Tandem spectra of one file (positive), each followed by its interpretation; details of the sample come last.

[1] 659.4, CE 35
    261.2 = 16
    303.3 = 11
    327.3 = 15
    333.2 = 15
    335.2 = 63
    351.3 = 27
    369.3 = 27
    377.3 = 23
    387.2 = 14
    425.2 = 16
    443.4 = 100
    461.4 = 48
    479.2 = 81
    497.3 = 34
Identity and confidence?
Ion formula probably C33H55O13+. This spectrum alone may not be enough to confirm it. Observed at 72.1 min.

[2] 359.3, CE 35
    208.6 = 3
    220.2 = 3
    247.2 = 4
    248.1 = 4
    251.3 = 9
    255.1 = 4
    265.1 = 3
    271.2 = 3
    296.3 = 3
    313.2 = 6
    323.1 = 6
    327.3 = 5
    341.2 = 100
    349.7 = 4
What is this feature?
Ion formula probably C23H35O3+. This spectrum alone may not be enough to confirm it. Observed at 71.5 min.

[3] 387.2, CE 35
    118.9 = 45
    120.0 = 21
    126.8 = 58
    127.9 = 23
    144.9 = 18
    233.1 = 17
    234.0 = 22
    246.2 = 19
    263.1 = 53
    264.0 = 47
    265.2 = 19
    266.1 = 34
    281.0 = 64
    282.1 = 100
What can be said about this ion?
Ion formula probably C22H27O6+. This spectrum alone may not be enough to confirm it. Observed at 72.8 min.

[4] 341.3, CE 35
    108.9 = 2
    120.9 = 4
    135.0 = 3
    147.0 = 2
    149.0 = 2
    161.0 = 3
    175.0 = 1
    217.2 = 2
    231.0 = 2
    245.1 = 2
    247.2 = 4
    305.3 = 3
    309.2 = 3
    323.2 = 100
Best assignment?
Ion formula probably C23H33O2+. This spectrum alone may not be enough to confirm it. Observed at 70.8 min.

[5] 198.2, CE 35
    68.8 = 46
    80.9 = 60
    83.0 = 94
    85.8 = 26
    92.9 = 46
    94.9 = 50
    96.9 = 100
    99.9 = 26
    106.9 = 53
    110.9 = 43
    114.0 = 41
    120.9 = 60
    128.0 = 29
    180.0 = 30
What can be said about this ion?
Ion formula probably C12H24NO+. This spectrum alone may not be enough to confirm it. Observed at 71.0 min.

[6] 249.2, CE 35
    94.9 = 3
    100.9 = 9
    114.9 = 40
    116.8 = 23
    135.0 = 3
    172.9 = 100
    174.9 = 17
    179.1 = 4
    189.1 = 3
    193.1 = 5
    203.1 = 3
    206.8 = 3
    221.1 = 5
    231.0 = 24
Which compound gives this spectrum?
Ion formula probably C13H29O4+. This spectrum alone may not be enough to confirm it. Observed at 71.3 min.

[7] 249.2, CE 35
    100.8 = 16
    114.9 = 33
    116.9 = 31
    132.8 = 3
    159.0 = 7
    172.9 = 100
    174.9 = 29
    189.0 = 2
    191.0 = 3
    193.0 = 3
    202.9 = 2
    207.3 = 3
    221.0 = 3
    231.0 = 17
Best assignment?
Ion formula probably C13H29O4+. This spectrum alone may not be enough to confirm it. Observed at 71.8 min.

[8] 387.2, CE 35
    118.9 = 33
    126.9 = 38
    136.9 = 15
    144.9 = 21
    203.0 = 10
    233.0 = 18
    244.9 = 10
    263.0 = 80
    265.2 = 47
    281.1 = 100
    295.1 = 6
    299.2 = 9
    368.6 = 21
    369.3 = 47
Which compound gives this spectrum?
Ion formula probably C22H27O6+. This spectrum alone may not be enough to confirm it. Observed at 72.5 min.

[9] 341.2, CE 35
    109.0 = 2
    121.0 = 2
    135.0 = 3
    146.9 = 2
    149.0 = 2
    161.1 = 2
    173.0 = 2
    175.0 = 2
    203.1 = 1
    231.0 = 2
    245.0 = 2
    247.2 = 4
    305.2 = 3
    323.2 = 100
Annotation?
Ion formula probably C23H33O2+. This spectrum alone may not be enough to confirm it. Observed at 72.1 min.

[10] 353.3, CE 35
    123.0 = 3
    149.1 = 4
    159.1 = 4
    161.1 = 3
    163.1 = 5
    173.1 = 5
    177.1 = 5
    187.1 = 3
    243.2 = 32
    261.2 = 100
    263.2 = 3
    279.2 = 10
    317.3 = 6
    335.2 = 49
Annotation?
Ion formula probably C21H37O4+. This spectrum alone may not be enough to confirm it. Observed at 71.9 min.

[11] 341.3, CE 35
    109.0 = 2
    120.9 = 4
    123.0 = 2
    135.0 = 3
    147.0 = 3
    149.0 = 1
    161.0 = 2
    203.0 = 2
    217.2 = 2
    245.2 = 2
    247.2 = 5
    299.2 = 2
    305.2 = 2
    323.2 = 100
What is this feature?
Ion formula probably C23H33O2+. This spectrum alone may not be enough to confirm it. Observed at 71.8 min.

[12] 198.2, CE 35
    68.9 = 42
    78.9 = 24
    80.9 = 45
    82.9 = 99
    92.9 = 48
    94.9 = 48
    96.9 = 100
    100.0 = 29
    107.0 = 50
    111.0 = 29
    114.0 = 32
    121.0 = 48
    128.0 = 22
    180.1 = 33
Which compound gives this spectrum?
Ion formula probably C12H24NO+. This spectrum alone may not be enough to confirm it. Observed at 71.0 min.

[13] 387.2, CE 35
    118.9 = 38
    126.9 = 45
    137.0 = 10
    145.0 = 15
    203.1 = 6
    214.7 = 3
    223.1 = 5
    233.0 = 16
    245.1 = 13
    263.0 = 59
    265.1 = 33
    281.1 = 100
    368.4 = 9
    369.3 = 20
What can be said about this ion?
Ion formula probably C22H27O6+. This spectrum alone may not be enough to confirm it. Observed at 72.5 min.

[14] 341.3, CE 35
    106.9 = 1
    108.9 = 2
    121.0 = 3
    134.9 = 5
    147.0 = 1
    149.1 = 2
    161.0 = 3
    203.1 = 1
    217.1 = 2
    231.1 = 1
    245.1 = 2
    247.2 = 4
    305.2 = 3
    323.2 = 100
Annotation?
Ion formula probably C23H33O2+. This spectrum alone may not be enough to confirm it. Observed at 71.2 min.

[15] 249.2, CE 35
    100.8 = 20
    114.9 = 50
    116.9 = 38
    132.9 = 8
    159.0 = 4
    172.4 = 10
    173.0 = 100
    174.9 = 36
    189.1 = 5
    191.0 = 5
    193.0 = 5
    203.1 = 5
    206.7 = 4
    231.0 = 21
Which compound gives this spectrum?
Ion formula probably C13H29O4+. This spectrum alone may not be enough to confirm it. Observed at 72.1 min.

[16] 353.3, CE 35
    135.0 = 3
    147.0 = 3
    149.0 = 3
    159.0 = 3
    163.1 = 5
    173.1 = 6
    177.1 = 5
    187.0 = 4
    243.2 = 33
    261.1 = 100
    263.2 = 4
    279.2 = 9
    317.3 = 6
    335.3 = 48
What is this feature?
Ion formula probably C21H37O4+. This spectrum alone may not be enough to confirm it. Observed at 72.1 min.

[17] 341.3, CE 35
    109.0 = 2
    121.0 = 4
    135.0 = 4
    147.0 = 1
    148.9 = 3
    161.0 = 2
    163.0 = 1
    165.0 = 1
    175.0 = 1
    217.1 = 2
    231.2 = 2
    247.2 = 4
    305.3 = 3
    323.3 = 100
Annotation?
Ion formula probably C23H33O2+. This spectrum alone may not be enough to confirm it. Observed at 72.2 min.

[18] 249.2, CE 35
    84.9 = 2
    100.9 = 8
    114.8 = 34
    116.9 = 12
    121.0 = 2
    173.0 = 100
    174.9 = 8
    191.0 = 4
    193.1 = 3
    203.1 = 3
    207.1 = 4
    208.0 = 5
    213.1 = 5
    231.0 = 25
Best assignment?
Ion formula probably C13H29O4+. This spectrum alone may not be enough to confirm it. Observed at 70.9 min.

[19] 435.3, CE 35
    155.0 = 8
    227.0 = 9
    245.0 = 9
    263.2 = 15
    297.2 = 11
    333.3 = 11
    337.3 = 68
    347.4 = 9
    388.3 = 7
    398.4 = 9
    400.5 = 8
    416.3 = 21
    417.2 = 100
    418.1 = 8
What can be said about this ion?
Ion formula probably C21H40O7P+. This spectrum alone may not be enough to confirm it. Observed at 70.9 min.

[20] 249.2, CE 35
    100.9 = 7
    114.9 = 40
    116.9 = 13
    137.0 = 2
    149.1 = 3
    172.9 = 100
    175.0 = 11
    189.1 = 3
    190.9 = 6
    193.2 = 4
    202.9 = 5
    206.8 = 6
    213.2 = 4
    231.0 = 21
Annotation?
Ion formula probably C13H29O4+. This spectrum alone may not be enough to confirm it. Observed at 70.9 min.

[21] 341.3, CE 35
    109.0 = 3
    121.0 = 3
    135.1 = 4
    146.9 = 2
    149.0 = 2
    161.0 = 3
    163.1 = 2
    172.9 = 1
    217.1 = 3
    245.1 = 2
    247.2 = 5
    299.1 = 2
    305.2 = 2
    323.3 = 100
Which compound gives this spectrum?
Ion formula probably C23H33O2+. This spectrum alone may not be enough to confirm it. Observed at 71.2 min.

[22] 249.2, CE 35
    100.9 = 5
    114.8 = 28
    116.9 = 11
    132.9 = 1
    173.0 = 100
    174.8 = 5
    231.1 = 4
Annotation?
Ion formula probably C13H29O4+. This spectrum alone may not be enough to confirm it. Observed at 72.8 min.

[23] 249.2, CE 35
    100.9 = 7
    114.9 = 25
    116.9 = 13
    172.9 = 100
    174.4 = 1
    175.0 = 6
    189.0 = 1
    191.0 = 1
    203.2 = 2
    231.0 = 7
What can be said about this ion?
Ion formula probably C13H29O4+. This spectrum alone may not be enough to confirm it. Observed at 72.5 min.

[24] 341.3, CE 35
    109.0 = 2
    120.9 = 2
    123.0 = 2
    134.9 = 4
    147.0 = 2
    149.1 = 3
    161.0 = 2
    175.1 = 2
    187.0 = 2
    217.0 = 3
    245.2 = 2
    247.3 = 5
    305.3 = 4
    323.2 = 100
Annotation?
Ion formula probably C23H33O2+. This spectrum alone may not be enough to confirm it. Observed at 70.8 min.

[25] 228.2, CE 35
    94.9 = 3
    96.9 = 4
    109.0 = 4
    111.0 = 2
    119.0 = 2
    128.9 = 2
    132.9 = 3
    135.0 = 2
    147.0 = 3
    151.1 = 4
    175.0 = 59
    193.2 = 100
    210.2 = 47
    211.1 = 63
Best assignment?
Ion formula probably C13H26NO2+. This spectrum alone may not be enough to confirm it. Observed at 70.6 min.

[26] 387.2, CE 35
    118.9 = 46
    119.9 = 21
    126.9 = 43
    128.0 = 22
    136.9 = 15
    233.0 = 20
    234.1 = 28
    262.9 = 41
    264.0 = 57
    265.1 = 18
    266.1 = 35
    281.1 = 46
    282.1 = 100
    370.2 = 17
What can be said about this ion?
Ion formula probably C22H27O6+. This spectrum alone may not be enough to confirm it. Observed at 72.7 min.

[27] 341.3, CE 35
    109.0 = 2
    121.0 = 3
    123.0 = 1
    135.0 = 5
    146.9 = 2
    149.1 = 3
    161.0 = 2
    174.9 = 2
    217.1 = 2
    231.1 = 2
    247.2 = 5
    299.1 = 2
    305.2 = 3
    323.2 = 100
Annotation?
Ion formula probably C23H33O2+. This spectrum alone may not be enough to confirm it. Observed at 71.7 min.

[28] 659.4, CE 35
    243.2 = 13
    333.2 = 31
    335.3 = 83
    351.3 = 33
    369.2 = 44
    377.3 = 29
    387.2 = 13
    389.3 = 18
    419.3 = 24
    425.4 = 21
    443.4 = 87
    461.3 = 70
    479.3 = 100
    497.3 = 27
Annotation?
Ion formula probably C33H55O13+. This spectrum alone may not be enough to confirm it. Observed at 71.9 min.

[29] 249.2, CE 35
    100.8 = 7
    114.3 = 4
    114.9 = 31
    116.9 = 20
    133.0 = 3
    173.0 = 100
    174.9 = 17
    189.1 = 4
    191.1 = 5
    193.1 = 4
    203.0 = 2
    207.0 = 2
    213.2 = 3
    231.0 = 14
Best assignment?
Ion formula probably C13H29O4+. This spectrum alone may not be enough to confirm it. Observed at 71.4 min.

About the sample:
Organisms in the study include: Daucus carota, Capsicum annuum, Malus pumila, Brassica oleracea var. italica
Mass spectrometer: LTQ-FT (Thermo Fisher Scientific)
Sample metadata: isolate: KDRI2022_SE62_KP003; tissue: root; organism: Daucus carota
Data set: LC-MS analysis of 15 vegetables and fruits
